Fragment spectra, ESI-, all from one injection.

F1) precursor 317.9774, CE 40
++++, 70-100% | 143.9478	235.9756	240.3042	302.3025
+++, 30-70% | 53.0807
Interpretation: Likely salt cluster ion: C6H11NO8PNaK-. A better scan would help confirm this. Estimated probability 0.81. Retention 744 s.

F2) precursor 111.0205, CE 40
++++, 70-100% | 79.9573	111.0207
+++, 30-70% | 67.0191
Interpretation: C4H3N2O2-; most likely C4H4N2O2 as [M-H]-. No structure assigned. Retention 754 s.

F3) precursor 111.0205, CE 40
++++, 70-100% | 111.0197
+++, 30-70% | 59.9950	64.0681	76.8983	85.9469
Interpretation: Ion formula probably C4H3N2O2-. Retention 774 s.

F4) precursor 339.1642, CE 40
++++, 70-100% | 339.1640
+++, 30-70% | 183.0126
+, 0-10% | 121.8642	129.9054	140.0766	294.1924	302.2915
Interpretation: Formula candidates: C18H27O4S-, score 0.09. Retention 751 s.

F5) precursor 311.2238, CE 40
++++, 70-100% | 311.2234 [precursor]
+++, 30-70% | 249.2231 [C17H29O- (loss of CH2O3)]
++, 10-30% | 293.2126 [C18H29O3- (loss of H2O)]
+, 0-10% | 59.0141 [C2H3O2-]	90.8839	250.1038	302.2824
Interpretation: Likely the lipid FA 18:2;O2 (C18H32O4, [M-H]-). Estimated probability 0.76. Retention 780 s.

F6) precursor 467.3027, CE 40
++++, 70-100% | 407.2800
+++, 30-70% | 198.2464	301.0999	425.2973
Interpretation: Ion formula C26H43O7-; adduct and structure open. Some main peaks are unassigned, so the spectrum may be mixed. Retention 743 s.

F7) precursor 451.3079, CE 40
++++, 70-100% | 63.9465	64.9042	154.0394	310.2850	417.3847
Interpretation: Ion formula probably C26H43O6-. Some main peaks are unassigned, so the spectrum may be mixed. Retention 753 s.

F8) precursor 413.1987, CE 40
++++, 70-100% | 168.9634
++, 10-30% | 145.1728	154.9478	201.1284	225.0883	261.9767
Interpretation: Ion formula probably C24H29O6-. This ion alone may not settle the call. Some main peaks are unassigned, so the spectrum may be mixed. Retention 760 s.

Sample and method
MS platform: Thermo Q Exactive HF hybrid Orbitrap
Study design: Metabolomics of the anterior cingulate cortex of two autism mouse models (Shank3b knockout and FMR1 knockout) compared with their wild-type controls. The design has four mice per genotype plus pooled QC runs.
Run type: pooled QC
This injection: chromatography: Reversed phase; Thermo Hypersil GOLD aQ (100 x 2.1mm,1.9um); material: Brain cortex
Title: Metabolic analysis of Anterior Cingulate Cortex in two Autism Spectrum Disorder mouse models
